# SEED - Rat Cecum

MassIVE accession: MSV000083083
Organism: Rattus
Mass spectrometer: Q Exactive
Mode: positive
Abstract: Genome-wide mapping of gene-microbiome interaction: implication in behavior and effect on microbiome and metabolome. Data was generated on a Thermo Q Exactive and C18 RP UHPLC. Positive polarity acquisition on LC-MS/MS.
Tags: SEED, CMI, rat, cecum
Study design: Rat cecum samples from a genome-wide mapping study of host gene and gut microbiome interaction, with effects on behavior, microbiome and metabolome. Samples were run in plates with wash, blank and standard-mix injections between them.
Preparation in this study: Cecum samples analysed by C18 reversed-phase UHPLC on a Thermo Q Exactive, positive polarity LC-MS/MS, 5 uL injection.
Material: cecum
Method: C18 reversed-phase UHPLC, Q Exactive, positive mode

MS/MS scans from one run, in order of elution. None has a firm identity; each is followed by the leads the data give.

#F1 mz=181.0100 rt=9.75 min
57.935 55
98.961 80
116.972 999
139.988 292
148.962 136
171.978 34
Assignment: Reads as inorganic or metal-containing ion. (p = 0.80)

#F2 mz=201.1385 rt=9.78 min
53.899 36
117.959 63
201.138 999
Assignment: Ion formula probably C13H17N2+. A better scan would help confirm this.

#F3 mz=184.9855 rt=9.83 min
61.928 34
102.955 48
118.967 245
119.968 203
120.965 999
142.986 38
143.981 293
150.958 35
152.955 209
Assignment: Reads as inorganic or metal-containing ion. (p = 0.80)

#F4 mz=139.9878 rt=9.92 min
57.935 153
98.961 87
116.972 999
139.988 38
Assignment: Reads as inorganic or metal-containing ion. (p = 0.80)

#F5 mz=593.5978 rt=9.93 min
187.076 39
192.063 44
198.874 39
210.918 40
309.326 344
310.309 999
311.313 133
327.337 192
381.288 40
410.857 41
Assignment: Composition C38H77N2O2+; not identified further.

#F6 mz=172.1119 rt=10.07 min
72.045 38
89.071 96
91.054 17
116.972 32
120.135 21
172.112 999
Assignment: Small ions: 91.054 C7H7+.

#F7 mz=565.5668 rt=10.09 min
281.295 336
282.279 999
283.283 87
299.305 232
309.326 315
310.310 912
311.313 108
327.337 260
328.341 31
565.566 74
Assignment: Likely N-[2-(hexadecanoylamino)ethyl]octadecanamide, CCCCCCCCCCCCCCCCCC(=O)NCCNC(=O)CCCCCCCCCCCCCCC or a close isomer (C36H72N2O2, [M+H]+). Class: Fatty Acyls. (p = 0.73).
Chance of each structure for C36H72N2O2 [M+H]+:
- N-[2-(hexadecanoylamino)ethyl]octadecanamide, CCCCCCCCCCCCCCCCCC(=O)NCCNC(=O)CCCCCCCCCCCCCCC, p=0.73
- not listed, p=0.27
Peaks:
- 281.295 C18H37N2+
- 282.279 C18H36NO+
- 299.305 C18H39N2O+
- 309.326 C20H41N2+
- 310.310 C20H40NO+
- 327.337 C20H43N2O+
- 565.566 C36H73N2O2+ (precursor)

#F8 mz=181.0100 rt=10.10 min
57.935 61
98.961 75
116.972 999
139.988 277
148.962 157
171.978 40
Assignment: Reads as inorganic or metal-containing ion. (p = 0.80)

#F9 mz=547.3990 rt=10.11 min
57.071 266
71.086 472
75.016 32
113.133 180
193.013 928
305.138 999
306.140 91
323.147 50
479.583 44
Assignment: Likely formula C33H54O6 ([M+H]+, ion C33H55O6+). Class: Benzene and substituted derivatives. (p = 1.00).
Chance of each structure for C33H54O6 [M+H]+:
- Tris(2-ethylhexyl)trimellitate, CCCCC(CC)COC(=O)c1ccc(C(=O)OCC(CC)CCCC)c(C(=O)OCC(CC)CCCC)c1, p=0.30
- tris(6-methylheptyl) benzene-1,2,4-tricarboxylate, CC(C)CCCCCOC(=O)c1ccc(C(=O)OCCCCCC(C)C)c(C(=O)OCCCCCC(C)C)c1, p=0.12
- trioctyl benzene-1,2,4-tricarboxylate, CCCCCCCCOC(=O)c1ccc(C(=O)OCCCCCCCC)c(C(=O)OCCCCCCCC)c1, p=0.11
- tris(2-ethylhexyl) benzene-1,2,3-tricarboxylate, CCCCC(CC)COC(=O)c1cccc(C(=O)OCC(CC)CCCC)c1C(=O)OCC(CC)CCCC, p=0.04
- tris(6-methylheptyl) benzene-1,2,3-tricarboxylate, CC(C)CCCCCOC(=O)c1cccc(C(=O)OCCCCCC(C)C)c1C(=O)OCCCCCC(C)C, p=0.04
- not listed, p=0.39
Peaks:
- 57.071 C4H9+
- 71.086 C5H11+
- 113.133 C8H17+
- 193.013 C9H5O5+
- 305.138 C17H21O5+

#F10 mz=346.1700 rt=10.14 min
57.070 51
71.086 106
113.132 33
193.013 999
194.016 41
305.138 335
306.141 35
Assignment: Small ions: 71.086 C5H11+, 57.070 C4H9+.

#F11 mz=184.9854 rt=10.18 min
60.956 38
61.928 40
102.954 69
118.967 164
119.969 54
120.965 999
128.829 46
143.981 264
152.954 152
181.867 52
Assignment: Reads as inorganic or metal-containing ion. (p = 0.80)

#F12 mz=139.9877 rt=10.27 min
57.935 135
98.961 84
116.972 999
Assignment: Reads as inorganic or metal-containing ion. (p = 0.80)

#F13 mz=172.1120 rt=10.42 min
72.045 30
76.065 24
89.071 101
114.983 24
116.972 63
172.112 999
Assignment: Ion formula probably C12H14N+.

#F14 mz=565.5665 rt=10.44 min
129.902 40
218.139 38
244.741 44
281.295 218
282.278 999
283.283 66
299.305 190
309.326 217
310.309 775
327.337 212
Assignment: Likely N-[2-(hexadecanoylamino)ethyl]octadecanamide, CCCCCCCCCCCCCCCCCC(=O)NCCNC(=O)CCCCCCCCCCCCCCC or a close isomer (C36H72N2O2, [M+H]+). Class: Fatty Acyls. (p = 0.73).
Chance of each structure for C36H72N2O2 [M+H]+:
- N-[2-(hexadecanoylamino)ethyl]octadecanamide, CCCCCCCCCCCCCCCCCC(=O)NCCNC(=O)CCCCCCCCCCCCCCC, p=0.73
- not listed, p=0.27
Peaks:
- 281.295 C18H37N2+
- 282.278 C18H36NO+
- 299.305 C18H39N2O+
- 309.326 C20H41N2+
- 310.309 C20H40NO+
- 327.337 C20H43N2O+

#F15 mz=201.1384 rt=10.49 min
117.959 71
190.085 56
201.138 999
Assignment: Composition C13H17N2+; not identified further. A better scan would help confirm this.

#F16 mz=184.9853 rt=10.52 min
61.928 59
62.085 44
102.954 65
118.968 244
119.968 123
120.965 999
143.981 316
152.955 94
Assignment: Reads as inorganic or metal-containing ion. (p = 0.80)

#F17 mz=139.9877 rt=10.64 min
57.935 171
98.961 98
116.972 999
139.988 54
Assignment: Reads as inorganic or metal-containing ion. (p = 0.80)

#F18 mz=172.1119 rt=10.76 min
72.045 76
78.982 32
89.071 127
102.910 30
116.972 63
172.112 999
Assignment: Ion formula probably C12H14N+. A better scan would help confirm this.

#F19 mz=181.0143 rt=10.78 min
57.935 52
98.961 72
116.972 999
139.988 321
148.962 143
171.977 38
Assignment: Reads as inorganic or metal-containing ion. (p = 0.80)

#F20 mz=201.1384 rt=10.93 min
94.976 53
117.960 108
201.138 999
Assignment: Composition C13H17N2+; not identified further. A better scan would help confirm this.

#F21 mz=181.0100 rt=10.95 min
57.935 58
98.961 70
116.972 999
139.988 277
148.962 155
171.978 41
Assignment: Reads as inorganic or metal-containing ion. (p = 0.80)

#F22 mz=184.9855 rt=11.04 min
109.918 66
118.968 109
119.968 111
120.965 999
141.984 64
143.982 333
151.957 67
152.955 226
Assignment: Reads as inorganic or metal-containing ion. (p = 0.80)

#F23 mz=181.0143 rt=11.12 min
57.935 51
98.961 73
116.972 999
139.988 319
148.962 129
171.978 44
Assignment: Reads as inorganic or metal-containing ion. (p = 0.80)

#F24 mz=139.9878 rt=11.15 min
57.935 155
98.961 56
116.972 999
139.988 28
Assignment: Reads as inorganic or metal-containing ion. (p = 0.80)

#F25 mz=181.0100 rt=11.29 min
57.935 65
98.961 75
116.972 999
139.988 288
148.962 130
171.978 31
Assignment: Reads as inorganic or metal-containing ion. (p = 0.80)

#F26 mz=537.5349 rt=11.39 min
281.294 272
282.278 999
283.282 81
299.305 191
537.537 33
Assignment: Tentatively N-[2-(hexadecanoylamino)ethyl]hexadecanamide, CCCCCCCCCCCCCCCC(=O)NCCNC(=O)CCCCCCCCCCCCCCC or a related isomer (C34H68N2O2, [M+H]+). (p = 0.68).
Chance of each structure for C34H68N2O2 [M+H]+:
- N-[2-(hexadecanoylamino)ethyl]hexadecanamide, CCCCCCCCCCCCCCCC(=O)NCCNC(=O)CCCCCCCCCCCCCCC, p=0.68
- not listed, p=0.32
Peaks:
- 281.294 C18H37N2+
- 282.278 C18H36NO+
- 299.305 C18H39N2O+
- 537.537 C34H69N2O2+ (precursor)

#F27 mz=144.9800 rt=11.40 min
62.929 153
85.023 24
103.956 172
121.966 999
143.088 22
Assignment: Reads as inorganic or metal-containing ion. A better scan would help confirm this. (p = 0.78)

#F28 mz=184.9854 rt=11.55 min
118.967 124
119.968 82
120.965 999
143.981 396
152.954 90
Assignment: Reads as inorganic or metal-containing ion. (p = 0.80)

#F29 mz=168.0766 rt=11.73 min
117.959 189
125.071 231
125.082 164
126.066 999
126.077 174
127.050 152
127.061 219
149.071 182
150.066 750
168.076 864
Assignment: Likely formula C7H9N3O2 ([M+H]+, ion C7H10N3O2+). (p = 0.88).
Peaks:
- 125.071 C6H9N2O+
- 126.066 C5H8N3O+
- 127.050 C5H7N2O2+
- 150.066 C7H8N3O+
- 168.076 C7H10N3O2+ (precursor)

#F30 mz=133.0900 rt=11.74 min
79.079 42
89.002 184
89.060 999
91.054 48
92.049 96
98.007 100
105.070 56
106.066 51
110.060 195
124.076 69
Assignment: Small ions: 105.070 C8H9+, 92.049 C6H6N+.

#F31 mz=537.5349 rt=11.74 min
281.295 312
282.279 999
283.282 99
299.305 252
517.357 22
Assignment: Tentatively N-[2-(hexadecanoylamino)ethyl]hexadecanamide, CCCCCCCCCCCCCCCC(=O)NCCNC(=O)CCCCCCCCCCCCCCC or a related isomer (C34H68N2O2, [M+H]+). (p = 0.68).
Chance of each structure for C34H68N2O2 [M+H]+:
- N-[2-(hexadecanoylamino)ethyl]hexadecanamide, CCCCCCCCCCCCCCCC(=O)NCCNC(=O)CCCCCCCCCCCCCCC, p=0.68
- not listed, p=0.32
Peaks:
- 281.295 C18H37N2+
- 282.279 C18H36NO+
- 299.305 C18H39N2O+

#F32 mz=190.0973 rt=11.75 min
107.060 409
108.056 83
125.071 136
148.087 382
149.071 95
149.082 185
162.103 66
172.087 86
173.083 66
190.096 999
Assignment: Mass differences fit H2O to 172.087, CO to 162.103, C2H2O to 148.087. Small ions: 172.087 C10H10N3+, 162.103 C9H12N3+, 149.082 C7H9N4+, 148.087 C8H10N3+, 108.056 C5H6N3+, 107.060 C6H7N2+.

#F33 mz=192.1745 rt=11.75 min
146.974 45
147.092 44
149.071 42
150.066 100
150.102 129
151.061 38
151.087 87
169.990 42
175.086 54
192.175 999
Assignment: Composition C13H22N+; not identified further. A better scan would help confirm this.

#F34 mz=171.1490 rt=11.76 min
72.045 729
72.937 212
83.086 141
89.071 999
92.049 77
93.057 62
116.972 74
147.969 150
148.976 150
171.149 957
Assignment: [M+H]+ of C9H18N2O; best candidate, uncertain: 3-Cyclohexyl-1,1-dimethylurea, CN(C)C(=O)NC1CCCCC1. (p = 0.59).
Chance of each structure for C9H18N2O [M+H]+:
- 3-Cyclohexyl-1,1-dimethylurea, CN(C)C(=O)NC1CCCCC1, p=0.59
- not listed, p=0.41
Peaks:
- 72.045 C3H6NO+
- 83.086 C6H11+
- 89.071 C3H9N2O+
- 92.049 C6H6N+
- 171.149 C9H19N2O+ (precursor)
